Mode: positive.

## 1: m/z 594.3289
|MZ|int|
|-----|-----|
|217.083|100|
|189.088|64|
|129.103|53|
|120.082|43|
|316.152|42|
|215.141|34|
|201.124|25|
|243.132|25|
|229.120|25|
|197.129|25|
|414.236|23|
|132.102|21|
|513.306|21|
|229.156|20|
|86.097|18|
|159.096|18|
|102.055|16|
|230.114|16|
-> By mass alone: 102.055 C4H8NO2+, 86.097 C5H12N+. Commonly read as 86.097 (leucine or isoleucine immonium), though other structures fit. No formula scored well. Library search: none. Eluted at 3.6 min.

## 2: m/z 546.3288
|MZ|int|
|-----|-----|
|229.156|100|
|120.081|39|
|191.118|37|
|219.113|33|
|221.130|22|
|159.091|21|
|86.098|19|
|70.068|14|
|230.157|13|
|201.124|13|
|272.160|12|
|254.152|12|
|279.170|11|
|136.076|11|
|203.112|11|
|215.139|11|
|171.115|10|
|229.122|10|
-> Likely formula C28H43N5O6 ([M+H]+, ion C28H44N5O6+). Likely class: Polypeptides. Estimated probability 0.83. Eluted at 3.8 min.
Peaks:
159.091: C10H11N2+
191.118: C11H15N2O+
201.124: C9H17N2O3+
219.113: C12H15N2O2+
221.130: C12H17N2O2+
229.156: C11H21N2O3+
254.152: C12H20N3O3+

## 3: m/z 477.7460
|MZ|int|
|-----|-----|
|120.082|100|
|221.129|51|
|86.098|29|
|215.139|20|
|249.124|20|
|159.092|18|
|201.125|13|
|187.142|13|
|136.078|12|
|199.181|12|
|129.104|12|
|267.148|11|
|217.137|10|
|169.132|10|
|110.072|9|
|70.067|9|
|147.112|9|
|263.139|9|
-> By mass alone: 159.092 C10H11N2+. Commonly read as 159.092 (tryptophan immonium), though other structures fit. No formula scored well. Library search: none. Eluted at 3.6 min.

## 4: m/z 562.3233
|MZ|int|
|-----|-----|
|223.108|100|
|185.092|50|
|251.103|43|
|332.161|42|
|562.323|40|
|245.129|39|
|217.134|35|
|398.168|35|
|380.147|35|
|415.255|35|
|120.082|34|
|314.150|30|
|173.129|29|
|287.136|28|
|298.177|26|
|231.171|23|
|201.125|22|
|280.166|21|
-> Likely formula C28H43N5O7 ([M+H]+, ion C28H44N5O7+). Likely class: Polypeptides. A better scan would help confirm this. Estimated probability 0.89. Eluted at 3.7 min.
Peaks:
173.129: C8H17N2O2+
185.092: C8H13N2O3+
201.125: C9H17N2O3+
217.134: C13H17N2O+
223.108: C11H15N2O3+
231.171: C11H23N2O3+
245.129: C14H17N2O2+
251.103: C12H15N2O4+
280.166: C14H22N3O3+
287.136: C11H19N4O5+
298.177: C14H24N3O4+
314.150: C17H20N3O3+
332.161: C17H22N3O4+
380.147: C17H22N3O7+
398.168: C16H24N5O7+
415.255: C19H35N4O6+
562.323: C28H44N5O7+ precursor

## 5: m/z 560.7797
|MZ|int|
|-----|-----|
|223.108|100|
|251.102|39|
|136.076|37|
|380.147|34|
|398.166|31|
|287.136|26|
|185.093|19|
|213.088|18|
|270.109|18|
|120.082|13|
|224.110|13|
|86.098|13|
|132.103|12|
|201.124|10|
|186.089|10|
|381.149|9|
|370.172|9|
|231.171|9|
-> By mass alone: 132.103 C6H14NO2+. No formula scored well. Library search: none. Eluted at 3.7 min.

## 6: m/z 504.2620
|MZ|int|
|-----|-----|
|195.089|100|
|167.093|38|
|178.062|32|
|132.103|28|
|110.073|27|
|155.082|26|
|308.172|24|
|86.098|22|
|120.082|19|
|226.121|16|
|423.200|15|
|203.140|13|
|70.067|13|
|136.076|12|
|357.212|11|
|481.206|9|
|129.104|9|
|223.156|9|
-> By mass alone: 155.082 C7H11N2O2+. No formula scored well. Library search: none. Eluted at 3.5 min.

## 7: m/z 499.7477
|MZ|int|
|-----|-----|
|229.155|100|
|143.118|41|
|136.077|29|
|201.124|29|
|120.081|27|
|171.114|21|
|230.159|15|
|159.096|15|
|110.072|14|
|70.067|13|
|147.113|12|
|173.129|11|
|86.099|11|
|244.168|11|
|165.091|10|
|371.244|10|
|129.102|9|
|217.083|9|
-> By mass alone: 147.113 C6H15N2O2+, 143.118 C7H15N2O+. No formula scored well. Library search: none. Eluted at 3.7 min.

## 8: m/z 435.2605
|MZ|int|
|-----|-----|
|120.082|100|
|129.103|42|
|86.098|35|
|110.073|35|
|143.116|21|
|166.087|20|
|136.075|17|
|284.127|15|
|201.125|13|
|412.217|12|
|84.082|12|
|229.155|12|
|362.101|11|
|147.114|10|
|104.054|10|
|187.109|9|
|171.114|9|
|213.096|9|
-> Tentative composition C22H35N4O5+. Estimated probability 0.63. Eluted at 3.7 min.
Peaks:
147.114: C6H15N2O2+
166.087: C9H12NO2+
171.114: C8H15N2O2+
187.109: C8H15N2O3+
229.155: C11H21N2O3+

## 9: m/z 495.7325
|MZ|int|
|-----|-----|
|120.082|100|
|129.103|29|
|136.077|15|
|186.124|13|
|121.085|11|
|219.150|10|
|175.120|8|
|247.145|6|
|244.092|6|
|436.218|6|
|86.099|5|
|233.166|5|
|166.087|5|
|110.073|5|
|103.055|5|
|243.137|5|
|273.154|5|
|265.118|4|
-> No formula scored well. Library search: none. Eluted at 3.8 min.

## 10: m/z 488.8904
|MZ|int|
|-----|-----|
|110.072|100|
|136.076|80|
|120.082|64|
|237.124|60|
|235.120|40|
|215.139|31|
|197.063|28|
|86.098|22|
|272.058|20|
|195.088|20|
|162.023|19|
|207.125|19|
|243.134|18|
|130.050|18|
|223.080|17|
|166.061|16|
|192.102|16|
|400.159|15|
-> By mass alone: 130.050 C5H8NO3+. No formula scored well. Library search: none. Eluted at 3.7 min.

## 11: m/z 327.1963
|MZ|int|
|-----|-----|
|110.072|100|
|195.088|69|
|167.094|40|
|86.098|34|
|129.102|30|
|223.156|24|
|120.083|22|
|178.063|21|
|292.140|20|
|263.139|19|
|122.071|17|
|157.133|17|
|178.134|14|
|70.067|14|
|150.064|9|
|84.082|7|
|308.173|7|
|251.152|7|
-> By mass alone: 122.071 C6H8N3+. No formula scored well. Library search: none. Eluted at 3.7 min.

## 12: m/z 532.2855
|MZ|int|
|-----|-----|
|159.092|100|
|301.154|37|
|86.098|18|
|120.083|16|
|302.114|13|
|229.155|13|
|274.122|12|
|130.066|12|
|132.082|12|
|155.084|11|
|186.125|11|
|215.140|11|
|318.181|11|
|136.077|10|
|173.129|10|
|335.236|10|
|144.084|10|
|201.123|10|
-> By mass alone: 159.092 C10H11N2+, 132.082 C9H10N+, 130.066 C9H8N+, 86.098 C5H12N+. Commonly read as 159.092 (tryptophan immonium), 86.098 (leucine or isoleucine immonium), though other structures fit. No formula scored well. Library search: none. Eluted at 3.7 min.

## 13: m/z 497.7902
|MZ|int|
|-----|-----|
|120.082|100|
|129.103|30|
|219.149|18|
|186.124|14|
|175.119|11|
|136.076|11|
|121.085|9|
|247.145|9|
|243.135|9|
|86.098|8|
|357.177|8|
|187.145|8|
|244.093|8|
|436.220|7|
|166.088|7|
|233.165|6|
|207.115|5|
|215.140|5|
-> By mass alone: 166.088 C9H12NO2+. No formula scored well. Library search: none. Eluted at 3.8 min.

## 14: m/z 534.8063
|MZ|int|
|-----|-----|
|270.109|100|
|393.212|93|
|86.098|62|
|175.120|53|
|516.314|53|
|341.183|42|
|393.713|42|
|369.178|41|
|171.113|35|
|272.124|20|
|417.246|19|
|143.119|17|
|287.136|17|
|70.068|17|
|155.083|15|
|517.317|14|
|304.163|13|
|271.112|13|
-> By mass alone: 143.119 C7H15N2O+. No formula scored well. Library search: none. Eluted at 3.5 min.

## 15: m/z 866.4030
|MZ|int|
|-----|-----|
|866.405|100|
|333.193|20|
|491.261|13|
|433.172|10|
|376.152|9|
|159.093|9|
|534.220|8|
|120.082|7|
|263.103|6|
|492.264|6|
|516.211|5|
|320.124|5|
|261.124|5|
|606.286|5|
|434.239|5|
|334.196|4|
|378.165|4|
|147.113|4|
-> Tentative composition C41H56N9O12+. Estimated probability 0.64. Eluted at 3.5 min.
Peaks:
147.113: C6H15N2O2+
159.093: C10H11N2+
261.124: C14H17N2O3+
263.103: C13H15N2O4+
866.405: C41H56N9O12+ precursor

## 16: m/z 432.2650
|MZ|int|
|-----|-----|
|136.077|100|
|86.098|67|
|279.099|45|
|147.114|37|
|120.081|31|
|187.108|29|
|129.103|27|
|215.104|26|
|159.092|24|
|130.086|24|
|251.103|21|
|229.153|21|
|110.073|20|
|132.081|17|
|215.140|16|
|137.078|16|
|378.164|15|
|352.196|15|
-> By mass alone: 159.092 C10H11N2+, 132.081 C9H10N+, 86.098 C5H12N+. Commonly read as 159.092 (tryptophan immonium), 86.098 (leucine or isoleucine immonium), though other structures fit. No formula scored well. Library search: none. Eluted at 3.6 min.

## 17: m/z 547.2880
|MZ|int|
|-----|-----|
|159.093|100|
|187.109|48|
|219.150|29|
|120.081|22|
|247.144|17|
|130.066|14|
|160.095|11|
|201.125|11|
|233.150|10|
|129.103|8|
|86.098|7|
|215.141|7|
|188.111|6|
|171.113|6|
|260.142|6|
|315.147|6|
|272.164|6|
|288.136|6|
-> Likely formula C26H38N6O7 ([M+H]+, ion C26H39N6O7+). Estimated probability 0.82. Eluted at 3.6 min.
Peaks:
130.066: C9H8N+
159.093: C10H11N2+
171.113: C8H15N2O2+
187.109: C8H15N2O3+
201.125: C9H17N2O3+
215.141: C10H19N2O3+
219.150: C13H19N2O+
233.150: C10H21N2O4+
247.144: C14H19N2O2+
288.136: C15H18N3O3+
315.147: C16H19N4O3+

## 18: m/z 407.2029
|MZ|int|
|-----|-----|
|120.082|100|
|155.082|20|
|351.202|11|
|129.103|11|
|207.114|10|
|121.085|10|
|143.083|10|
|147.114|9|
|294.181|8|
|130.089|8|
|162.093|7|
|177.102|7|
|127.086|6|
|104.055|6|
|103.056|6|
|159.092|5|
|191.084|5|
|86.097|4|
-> By mass alone: 159.092 C10H11N2+. No formula scored well. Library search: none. Eluted at 3.5 min.

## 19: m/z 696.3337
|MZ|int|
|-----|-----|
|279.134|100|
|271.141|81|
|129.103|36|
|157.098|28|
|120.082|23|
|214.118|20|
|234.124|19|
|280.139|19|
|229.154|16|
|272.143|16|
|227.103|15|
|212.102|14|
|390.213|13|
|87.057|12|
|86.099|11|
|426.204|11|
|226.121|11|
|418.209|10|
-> Tentative composition C32H47N7NaO9+. The call may need more than this one scan. Estimated probability 0.67. Eluted at 3.5 min.
Peaks:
226.121: C13H17NNaO+
234.124: C12H16N3O2+
Ranked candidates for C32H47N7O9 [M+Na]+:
0.28 CC(N)C(=O)NC(C(=O)N1CCCC1C(=O)NC(Cc1ccc(O)cc1)C(=O)N1CCCC1C(=O)NC(CCC(N)=O)C(=O)O)C(C)C
0.72 other

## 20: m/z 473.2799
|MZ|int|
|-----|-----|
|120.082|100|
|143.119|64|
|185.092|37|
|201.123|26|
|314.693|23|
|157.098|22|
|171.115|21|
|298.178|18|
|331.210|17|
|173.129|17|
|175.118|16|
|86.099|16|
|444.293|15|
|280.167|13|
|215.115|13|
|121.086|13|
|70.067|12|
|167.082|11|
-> Likely formula C22H40N4O5S ([M+H]+, ion C22H41N4O5S+). A better scan would help confirm this. Estimated probability 0.81. Eluted at 3.6 min.
Peaks:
143.119: C7H15N2O+
157.098: C7H13N2O2+
167.082: C8H11N2O2+
173.129: C8H17N2O2+
185.092: C8H13N2O3+
215.115: C8H15N4O3+
280.167: C14H22N3O3+
298.178: C14H24N3O4+

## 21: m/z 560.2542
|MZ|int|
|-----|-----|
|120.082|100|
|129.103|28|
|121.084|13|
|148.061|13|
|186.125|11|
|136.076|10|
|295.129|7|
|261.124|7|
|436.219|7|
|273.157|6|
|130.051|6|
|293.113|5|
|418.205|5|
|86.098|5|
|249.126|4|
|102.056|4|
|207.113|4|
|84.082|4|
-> No formula scored well. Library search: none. Eluted at 3.6 min.

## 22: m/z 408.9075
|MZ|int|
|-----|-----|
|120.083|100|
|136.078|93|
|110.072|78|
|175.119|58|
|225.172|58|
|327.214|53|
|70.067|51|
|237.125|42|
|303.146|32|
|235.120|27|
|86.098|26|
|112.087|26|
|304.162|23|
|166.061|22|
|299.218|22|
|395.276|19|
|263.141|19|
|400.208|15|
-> By mass alone: 112.087 C5H10N3+. No formula scored well. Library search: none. Eluted at 3.8 min.

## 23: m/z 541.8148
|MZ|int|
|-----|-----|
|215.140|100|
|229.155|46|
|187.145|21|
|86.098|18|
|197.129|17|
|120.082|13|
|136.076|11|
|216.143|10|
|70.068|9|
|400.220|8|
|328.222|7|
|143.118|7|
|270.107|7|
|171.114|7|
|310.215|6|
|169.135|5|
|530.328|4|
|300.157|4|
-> By mass alone: 171.114 C8H15N2O2+, 169.135 C9H17N2O+, 143.118 C7H15N2O+. No formula scored well. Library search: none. Eluted at 3.7 min.

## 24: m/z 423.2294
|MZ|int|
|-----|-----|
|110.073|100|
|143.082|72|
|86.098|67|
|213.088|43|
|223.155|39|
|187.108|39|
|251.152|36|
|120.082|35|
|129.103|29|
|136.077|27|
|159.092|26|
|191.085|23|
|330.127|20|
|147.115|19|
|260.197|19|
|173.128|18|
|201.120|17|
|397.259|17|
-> By mass alone: 159.092 C10H11N2+, 143.082 C6H11N2O2+. Commonly read as 159.092 (tryptophan immonium), though other structures fit. No formula scored well. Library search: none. Eluted at 3.7 min.

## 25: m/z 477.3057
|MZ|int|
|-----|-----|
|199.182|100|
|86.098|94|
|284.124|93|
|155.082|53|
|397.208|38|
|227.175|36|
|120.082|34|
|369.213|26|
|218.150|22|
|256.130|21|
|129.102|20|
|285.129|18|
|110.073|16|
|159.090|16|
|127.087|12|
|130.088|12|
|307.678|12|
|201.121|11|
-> Likely formula C23H42N4O5 ([M+Na]+, ion C23H42N4NaO5+). Likely class: Polypeptides. Another ion of the same compound would help confirm this. Estimated probability 0.83. Eluted at 3.7 min.
Peaks:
127.087: C6H11N2O+
155.082: C7H11N2O2+
159.090: C8H12N2Na+
199.182: C11H23N2O+
201.121: C7H18N2NaO3+
218.150: C9H20N3O3+
227.175: C12H23N2O2+
256.130: C11H18N3O4+

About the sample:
Organism: Mus musculus
Mass spectrometer: impact
Sample metadata: method: C18 RP-UHPLC, Bruker Maxis Impact, positive mode LC-MS/MS
MassIVE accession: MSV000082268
